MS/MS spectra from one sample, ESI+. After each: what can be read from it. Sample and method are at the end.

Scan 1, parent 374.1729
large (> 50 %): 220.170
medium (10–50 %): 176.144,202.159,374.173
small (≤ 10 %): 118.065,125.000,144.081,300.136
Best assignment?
Fragments with one fitting formula: 144.081 C10H10N+. Ranked ion formulas (unconfirmed): C17H29NO6P+, score 0.25. Energy setting: 27.5.

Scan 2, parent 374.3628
large (> 50 %): 374.363 [precursor]
medium (10–50 %): 70.066 [C4H8N+],88.076 [C4H10NO+],102.092 [C5H12NO+],312.326 [C20H42NO+ (C2H6O2 lost)]
small (≤ 10 %): 57.071 [C4H9+],71.086 [C5H11+],356.352 [C22H46NO2+ (H2O lost)]
Which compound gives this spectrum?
Tentatively 2-[hexadecyl-[2-(2-hydroxyethoxy)ethyl]amino]ethanol, CCCCCCCCCCCCCCCCN(CCO)CCOCCO or a related isomer (C22H47NO3, [M+H]+). (p = 0.62). Energy setting: 27.5.
Structure candidates for C22H47NO3 [M+H]+, most likely first: 0.62 2-[hexadecyl-[2-(2-hydroxyethoxy)ethyl]amino]ethanol, CCCCCCCCCCCCCCCCN(CCO)CCOCCO | 0.38 not listed

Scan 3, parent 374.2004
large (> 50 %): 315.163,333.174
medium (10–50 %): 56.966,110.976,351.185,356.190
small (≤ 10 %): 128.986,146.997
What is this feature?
Neutral losses: H2O to 356.190. Ranked ion formulas (unconfirmed): C18H32NO5S+, score 0.18. Energy setting: 27.5.

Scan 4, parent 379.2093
large (> 50 %): 235.130 [C12H20NaO3+],277.141 [C14H22NaO4+],379.209 [precursor]
medium (10–50 %): 179.068 [C8H12NaO3+],205.084 [C10H14NaO3+],219.100 [C11H16NaO3+],236.138,265.142 [C13H22NaO4+],289.179 [C16H26NaO3+ (C3H6O3 lost)],333.168 [C17H26NaO5+ (C2H6O lost)],345.204,361.200 [C19H30NaO5+ (H2O lost)]
small (≤ 10 %): 67.055 [C5H7+],81.071 [C6H9+],91.049,137.058 [C6H10NaO2+],149.058 [C7H10NaO2+],150.065,205.120 [C11H18NaO2+],220.108,233.114,362.206
Which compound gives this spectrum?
Tentative composition C19H32NaO6+. (p = 0.59). Energy setting: 27.5.

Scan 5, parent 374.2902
large (> 50 %): 67.055 [C5H7+],71.050 [C4H7O+],81.071 [C6H9+],107.086 [C8H11+],109.102 [C8H13+],173.118 [C9H17O3+],187.133 [C10H19O3+],241.180 [C14H25O3+],275.202 [C18H27O2+ (C2H13NO3 lost)]
medium (10–50 %): 55.055 [C4H7+],69.071 [C5H9+],79.055 [C6H7+],91.055 [C7H7+],93.071 [C7H9+],95.086 [C7H11+],97.102 [C7H13+],105.070 [C8H9+],125.096 [C8H13O+],155.107 [C9H15O2+],159.117 [C12H15+],177.128 [C12H17O+],203.128 [C10H19O4+]
Annotation?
C20H40NO5+; most likely C20H36O5 as [M+NH4]+. No structure assigned. (p = 0.85). Energy setting: 27.5.

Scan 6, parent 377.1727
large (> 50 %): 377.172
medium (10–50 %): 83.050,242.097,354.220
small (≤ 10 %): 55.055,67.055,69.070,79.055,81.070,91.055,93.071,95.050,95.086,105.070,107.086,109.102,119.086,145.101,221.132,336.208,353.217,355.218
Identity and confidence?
Tentative composition C22H26NaO4+. Energy setting: 27.5.

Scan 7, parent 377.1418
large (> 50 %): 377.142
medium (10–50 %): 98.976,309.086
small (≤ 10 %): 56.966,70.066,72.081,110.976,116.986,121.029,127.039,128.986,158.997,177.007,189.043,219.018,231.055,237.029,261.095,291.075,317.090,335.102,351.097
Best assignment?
Fragments with one fitting formula: 127.039 C6H7O3+, 72.081 C4H10N+, 70.066 C4H8N+. Energy setting: 27.5.

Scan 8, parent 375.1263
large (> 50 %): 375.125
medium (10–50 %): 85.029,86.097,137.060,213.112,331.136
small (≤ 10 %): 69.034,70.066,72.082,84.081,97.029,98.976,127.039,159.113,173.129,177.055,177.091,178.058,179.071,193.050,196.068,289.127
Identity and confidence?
Neutral losses: CO2 to 331.136, C3H2O3 to 289.127. Fragments with one fitting formula: 173.129 C8H17N2O2+, 159.113 C7H15N2O2+, 127.039 C6H7O3+, 97.029 C5H5O2+, 86.097 C5H12N+, 85.029 C4H5O2+, 84.081 C5H10N+. Ranked ion formulas (unconfirmed): C12H19N6O8+, score 0.09. Energy setting: 27.5.

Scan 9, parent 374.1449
large (> 50 %): 177.055 [C10H9O3+],195.065 [C10H11O4+]
medium (10–50 %): 85.029 [C4H5O2+],117.034 [C8H5O+],145.029 [C9H5O2+]
small (≤ 10 %): 89.039 [C7H5+],149.060 [C9H9O2+]
What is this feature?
Tentatively COc1cc(C=CC(=O)O)ccc1OC1OC(CO)C(O)C(O)C1O or a related isomer (C16H20O9, [M+NH4]+). Class: Organooxygen compounds. (p = 0.61). Energy setting: 27.5.
Structure candidates for C16H20O9 [M+NH4]+, most likely first: 0.61 COc1cc(C=CC(=O)O)ccc1OC1OC(CO)C(O)C(O)C1O | 0.12 Feruloyl Hexoside, COc1cc(C=CC(=O)OC2OC(CO)C(O)C(O)C2O)ccc1O | 0.27 not listed

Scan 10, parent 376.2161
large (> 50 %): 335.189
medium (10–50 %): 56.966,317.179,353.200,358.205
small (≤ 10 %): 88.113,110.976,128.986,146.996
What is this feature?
Neutral losses: H2O to 358.205. Ranked ion formulas (unconfirmed): C18H34NO5S+, score 0.16. Energy setting: 27.5.

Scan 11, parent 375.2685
large (> 50 %): 81.071 [C6H9+],91.055 [C7H7+],93.071 [C7H9+],105.070 [C8H9+],119.086 [C9H11+],121.101 [C9H13+],145.101 [C11H13+]
medium (10–50 %): 67.055 [C5H7+],79.055 [C6H7+],95.050 [C6H7O+],95.086 [C7H11+],107.086 [C8H11+],109.102 [C8H13+],131.086 [C10H11+],133.101 [C10H13+],142.078 [C11H10+•],143.086 [C11H11+],147.117 [C11H15+],157.102 [C12H13+],159.117 [C12H15+],187.149 [C14H19+],375.267 [precursor]
Identity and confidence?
Tentative composition C27H35O+. (p = 0.74). Energy setting: 27.5.
Structure candidates, most likely first: 0.13 3-hydroxy-10'-apo-alpha-carotenal, CC(C=CC=O)=CC=CC=C(C)C=CC=C(C)C=CC1C(C)=CC(O)CC1(C)C as [M+H-H2O]+ | 0.09 CC(C=CC=O)=CC=CC=C(C)C=CC=C(C)C=CC1C(C)=CC=CC1(C)C as [M+H]+ (in silico) | 0.78 not listed

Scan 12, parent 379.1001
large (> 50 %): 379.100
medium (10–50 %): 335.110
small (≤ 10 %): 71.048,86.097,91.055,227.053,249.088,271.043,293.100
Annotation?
Neutral losses: CO2 to 335.110, C3H2O3 to 293.100. Fragments with one fitting formula: 91.055 C7H7+, 86.097 C5H12N+. Energy setting: 27.5.

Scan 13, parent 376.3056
large (> 50 %): 67.055 [C5H7+],71.050 [C4H7O+],109.102 [C8H13+],173.117 [C9H17O3+],187.133 [C10H19O3+]
medium (10–50 %): 55.055 [C4H7+],71.086 [C5H11+],79.055 [C6H7+],81.071 [C6H9+],83.086 [C6H11+],93.070 [C7H9+],95.086 [C7H11+],97.102 [C7H13+],99.081 [C6H11O+],107.086 [C8H11+],125.096 [C8H13O+],155.107 [C9H15O2+],155.143 [C10H19O+],203.128 [C10H19O4+],277.217 [C18H29O2+ (C2H13NO3 lost)]
small (≤ 10 %): 241.179,309.243 [C19H33O3+ (CH9NO2 lost)]
Identity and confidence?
C20H42NO5+; most likely C20H38O5 as [M+NH4]+. No structure assigned. Class: Fatty Acyls. (p = 0.90). Energy setting: 27.5.

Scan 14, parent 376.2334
large (> 50 %): 55.055 [C4H7+],67.055 [C5H7+],69.071 [C5H9+],81.071 [C6H9+],95.086 [C7H11+],109.102 [C8H13+],173.117 [C9H17O3+]
medium (10–50 %): 57.034 [C3H5O+],71.050 [C4H7O+],79.055 [C6H7+],81.034 [C5H5O+],83.086 [C6H11+],91.055 [C7H7+],93.071 [C7H9+],97.065 [C6H9O+],97.102 [C7H13+],107.086 [C8H11+],109.065 [C7H9O+],115.076 [C6H11O2+],123.081 [C8H11O+],125.097 [C8H13O+],213.112 [C11H17O4+]
Identity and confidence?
C18H34NO7+; most likely C18H30O7 as [M+NH4]+. No structure assigned. (p = 0.85). Energy setting: 27.5.

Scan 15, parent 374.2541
large (> 50 %): 312.326
medium (10–50 %): 55.055 [C4H7+],57.071 [C4H9+],67.055 [C5H7+],69.071 [C5H9+],70.066,79.055 [C6H7+],81.071 [C6H9+],83.050 [C5H7O+],86.097,88.076,91.055 [C7H7+],93.071 [C7H9+],95.086 [C7H11+],97.065 [C6H9O+],102.092,105.070 [C8H9+],107.086 [C8H11+],119.086 [C9H11+],137.060 [C8H9O2+],351.185
small (≤ 10 %): 59.050 [C3H7O+]
What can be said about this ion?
Tentative composition C19H36NO6+. (p = 0.63). Energy setting: 27.5.

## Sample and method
Species named by the depositors: Calystegia hederacea
Acquired on: Q Exactive
Project: Reference metabolome of Calystegia hederacea, several tissues, redundant spectra removed
